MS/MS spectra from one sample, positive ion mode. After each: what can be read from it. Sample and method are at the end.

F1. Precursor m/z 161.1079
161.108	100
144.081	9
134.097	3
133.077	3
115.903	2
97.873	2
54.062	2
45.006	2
Likely formula C10H12N2 ([M+H]+, ion C10H13N2+). (p = 0.86). Energy setting: 20.
Peak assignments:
161.108 C10H13N2+ (precursor)
144.081 C10H10N+ loss of NH3
134.097 C9H12N+ loss of HCN
133.077 C8H9N2+ loss of C2H4
Candidates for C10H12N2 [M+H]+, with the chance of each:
Anatabine, C1=CCC(c2cccnc2)NC1 (0.17)
Tryptamine, NCCc1c[nH]c2ccccc12 (0.04)
NC1c2cnccc2CC12CC2 (0.03)
5,7-dimethyl-1H-isoindol-1-amine, Cc1cc(C)c2c(c1)C=NC2N (0.03)
none of these (0.73)

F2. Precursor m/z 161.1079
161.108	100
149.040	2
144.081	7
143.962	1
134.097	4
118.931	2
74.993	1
Likely formula C10H12N2 ([M+H]+, ion C10H13N2+). A better scan would help confirm this. (p = 0.79). Energy setting: 20.
Peak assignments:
161.108 C10H13N2+ (precursor)
144.081 C10H10N+ loss of NH3
134.097 C9H12N+ loss of HCN

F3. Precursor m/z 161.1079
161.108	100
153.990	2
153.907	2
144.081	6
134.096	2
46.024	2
Likely formula C10H12N2 ([M+H]+, ion C10H13N2+). A better scan would help confirm this. (p = 0.82). Energy setting: 20.
Peak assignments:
161.108 C10H13N2+ (precursor)
144.081 C10H10N+ loss of NH3
134.096 C9H12N+ loss of HCN
Candidates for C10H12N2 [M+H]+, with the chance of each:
Anatabine, C1=CCC(c2cccnc2)NC1 (0.15)
Tryptamine, NCCc1c[nH]c2ccccc12 (0.03)
NC1c2cnccc2CC12CC2 (0.03)
5,7-dimethyl-1H-isoindol-1-amine, Cc1cc(C)c2c(c1)C=NC2N (0.03)
none of these (0.76)

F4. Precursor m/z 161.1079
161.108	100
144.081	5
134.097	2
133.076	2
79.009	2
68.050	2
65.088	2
Likely formula C10H12N2 ([M+H]+, ion C10H13N2+). (p = 0.84). Energy setting: 20.
Peak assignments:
161.108 C10H13N2+ (precursor)
144.081 C10H10N+ loss of NH3
134.097 C9H12N+ loss of HCN
133.076 C8H9N2+ loss of C2H4
68.050 C4H6N+ loss of C6H7N
Candidates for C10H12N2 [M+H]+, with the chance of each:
Anatabine, C1=CCC(c2cccnc2)NC1 (0.17)
Tryptamine, NCCc1c[nH]c2ccccc12 (0.04)
NC1c2cnccc2CC12CC2 (0.03)
5,7-dimethyl-1H-isoindol-1-amine, Cc1cc(C)c2c(c1)C=NC2N (0.03)
none of these (0.73)

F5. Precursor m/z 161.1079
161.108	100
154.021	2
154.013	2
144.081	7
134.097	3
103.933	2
Likely formula C10H12N2 ([M+H]+, ion C10H13N2+). A better scan would help confirm this. (p = 0.79). Energy setting: 20.
Peak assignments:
161.108 C10H13N2+ (precursor)
144.081 C10H10N+ loss of NH3
134.097 C9H12N+ loss of HCN
Candidates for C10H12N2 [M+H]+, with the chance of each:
Tryptamine, NCCc1c[nH]c2ccccc12 (0.15)
Anatabine, C1=CCC(c2cccnc2)NC1 (0.12)
none of these (0.73)

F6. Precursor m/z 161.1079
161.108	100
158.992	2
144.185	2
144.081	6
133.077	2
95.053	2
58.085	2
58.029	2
Tentative composition C10H13N2+. A better scan would help confirm this. Energy setting: 20.

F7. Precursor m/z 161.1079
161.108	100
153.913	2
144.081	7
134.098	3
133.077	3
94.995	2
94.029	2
Likely formula C10H12N2 ([M+H]+, ion C10H13N2+). A better scan would help confirm this. (p = 0.80). Energy setting: 20.
Peak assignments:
161.108 C10H13N2+ (precursor)
144.081 C10H10N+ loss of NH3
134.098 C9H12N+ loss of HCN
133.077 C8H9N2+ loss of C2H4
Candidates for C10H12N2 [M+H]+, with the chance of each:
Anatabine, C1=CCC(c2cccnc2)NC1 (0.15)
Tryptamine, NCCc1c[nH]c2ccccc12 (0.12)
NC1c2cnccc2CC12CC2 (0.06)
4,12-diazatricyclo[7.2.1.02,7]dodeca-2(7),3,5-triene, c1cc2c(cn1)C1CCC(C2)N1 (0.04)
6,12-diazatricyclo[7.2.1.02,7]dodeca-2(7),3,5-triene, c1cnc2c(c1)C1CCC(C2)N1 (0.03)
none of these (0.60)

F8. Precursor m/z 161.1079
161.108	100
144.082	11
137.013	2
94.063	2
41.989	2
Likely formula C10H12N2 ([M+H]+, ion C10H13N2+). A better scan would help confirm this. (p = 0.80). Energy setting: 20.
Peak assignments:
161.108 C10H13N2+ (precursor)
144.082 C10H10N+ loss of NH3
Candidates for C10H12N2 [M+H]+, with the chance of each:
Tryptamine, NCCc1c[nH]c2ccccc12 (0.15)
Anatabine, C1=CCC(c2cccnc2)NC1 (0.12)
none of these (0.73)

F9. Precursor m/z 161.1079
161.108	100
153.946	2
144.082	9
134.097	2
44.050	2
Tentative composition C10H13N2+. A better scan would help confirm this. (p = 0.82). Energy setting: 20.
Peak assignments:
161.108 C10H13N2+ (precursor)
144.082 C10H10N+ loss of NH3
134.097 C9H12N+ loss of HCN
44.050 C2H6N+

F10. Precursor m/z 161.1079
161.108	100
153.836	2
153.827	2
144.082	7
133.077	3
Likely formula C10H12N2 ([M+H]+, ion C10H13N2+). A better scan would help confirm this. (p = 0.80). Energy setting: 20.
Peak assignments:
161.108 C10H13N2+ (precursor)
144.082 C10H10N+ loss of NH3
133.077 C8H9N2+ loss of C2H4
Candidates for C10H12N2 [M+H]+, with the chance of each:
Anatabine, C1=CCC(c2cccnc2)NC1 (0.15)
Tryptamine, NCCc1c[nH]c2ccccc12 (0.03)
NC1c2cnccc2CC12CC2 (0.03)
5,7-dimethyl-1H-isoindol-1-amine, Cc1cc(C)c2c(c1)C=NC2N (0.03)
none of these (0.76)

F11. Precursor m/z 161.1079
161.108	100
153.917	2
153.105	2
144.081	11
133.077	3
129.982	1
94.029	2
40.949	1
Likely formula C10H12N2 ([M+H]+, ion C10H13N2+). A better scan would help confirm this. (p = 0.81). Energy setting: 20.
Peak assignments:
161.108 C10H13N2+ (precursor)
144.081 C10H10N+ loss of NH3
133.077 C8H9N2+ loss of C2H4
Candidates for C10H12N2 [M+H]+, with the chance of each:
Anatabine, C1=CCC(c2cccnc2)NC1 (0.15)
Tryptamine, NCCc1c[nH]c2ccccc12 (0.12)
NC1c2cnccc2CC12CC2 (0.06)
4,12-diazatricyclo[7.2.1.02,7]dodeca-2(7),3,5-triene, c1cc2c(cn1)C1CCC(C2)N1 (0.04)
6,12-diazatricyclo[7.2.1.02,7]dodeca-2(7),3,5-triene, c1cnc2c(c1)C1CCC(C2)N1 (0.03)
none of these (0.60)

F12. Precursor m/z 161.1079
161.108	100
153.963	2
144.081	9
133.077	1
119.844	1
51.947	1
Likely formula C10H12N2 ([M+H]+, ion C10H13N2+). A better scan would help confirm this. (p = 0.81). Energy setting: 20.
Peak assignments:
161.108 C10H13N2+ (precursor)
144.081 C10H10N+ loss of NH3
133.077 C8H9N2+ loss of C2H4
Candidates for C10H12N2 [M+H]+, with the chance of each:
Anatabine, C1=CCC(c2cccnc2)NC1 (0.15)
Tryptamine, NCCc1c[nH]c2ccccc12 (0.03)
NC1c2cnccc2CC12CC2 (0.03)
5,7-dimethyl-1H-isoindol-1-amine, Cc1cc(C)c2c(c1)C=NC2N (0.03)
none of these (0.76)

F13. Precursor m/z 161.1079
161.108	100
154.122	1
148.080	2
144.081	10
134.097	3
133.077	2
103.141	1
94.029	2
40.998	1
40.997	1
Likely formula C10H12N2 ([M+H]+, ion C10H13N2+). A better scan would help confirm this. (p = 0.82). Energy setting: 20.
Peak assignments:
161.108 C10H13N2+ (precursor)
144.081 C10H10N+ loss of NH3
134.097 C9H12N+ loss of HCN
133.077 C8H9N2+ loss of C2H4
Candidates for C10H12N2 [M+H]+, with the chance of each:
Tryptamine, NCCc1c[nH]c2ccccc12 (0.15)
Anatabine, C1=CCC(c2cccnc2)NC1 (0.12)
none of these (0.73)

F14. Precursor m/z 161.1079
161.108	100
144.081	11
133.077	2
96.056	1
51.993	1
Likely formula C10H12N2 ([M+H]+, ion C10H13N2+). A better scan would help confirm this. (p = 0.79). Energy setting: 20.
Peak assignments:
161.108 C10H13N2+ (precursor)
144.081 C10H10N+ loss of NH3
133.077 C8H9N2+ loss of C2H4
Candidates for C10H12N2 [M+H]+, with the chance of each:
Anatabine, C1=CCC(c2cccnc2)NC1 (0.15)
Tryptamine, NCCc1c[nH]c2ccccc12 (0.12)
NC1c2cnccc2CC12CC2 (0.06)
4,12-diazatricyclo[7.2.1.02,7]dodeca-2(7),3,5-triene, c1cc2c(cn1)C1CCC(C2)N1 (0.04)
6,12-diazatricyclo[7.2.1.02,7]dodeca-2(7),3,5-triene, c1cnc2c(c1)C1CCC(C2)N1 (0.03)
none of these (0.60)

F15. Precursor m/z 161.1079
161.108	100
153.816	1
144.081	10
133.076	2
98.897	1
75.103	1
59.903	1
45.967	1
Likely formula C10H12N2 ([M+H]+, ion C10H13N2+). A better scan would help confirm this. (p = 0.81). Energy setting: 20.
Peak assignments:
161.108 C10H13N2+ (precursor)
144.081 C10H10N+ loss of NH3
133.076 C8H9N2+ loss of C2H4
Candidates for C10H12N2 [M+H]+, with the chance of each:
Anatabine, C1=CCC(c2cccnc2)NC1 (0.15)
Tryptamine, NCCc1c[nH]c2ccccc12 (0.12)
NC1c2cnccc2CC12CC2 (0.06)
4,12-diazatricyclo[7.2.1.02,7]dodeca-2(7),3,5-triene, c1cc2c(cn1)C1CCC(C2)N1 (0.04)
6,12-diazatricyclo[7.2.1.02,7]dodeca-2(7),3,5-triene, c1cnc2c(c1)C1CCC(C2)N1 (0.03)
none of these (0.60)

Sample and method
Organism: Bacteroides uniformis
MS platform: Thermo Orbitrap Exploris 480
Study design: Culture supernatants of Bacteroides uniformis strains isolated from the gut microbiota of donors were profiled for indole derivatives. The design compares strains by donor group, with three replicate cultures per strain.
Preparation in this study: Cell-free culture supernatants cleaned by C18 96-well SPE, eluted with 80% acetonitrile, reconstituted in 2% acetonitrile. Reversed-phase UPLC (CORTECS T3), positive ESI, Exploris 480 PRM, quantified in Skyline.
Strain: strain B5
Medium: tryptic soy broth
Material: culture supernatant
This injection: chromatography: Reversed phase; CORTECS UPLC T3 (50 x 2.1mm, 1.6um)
Title: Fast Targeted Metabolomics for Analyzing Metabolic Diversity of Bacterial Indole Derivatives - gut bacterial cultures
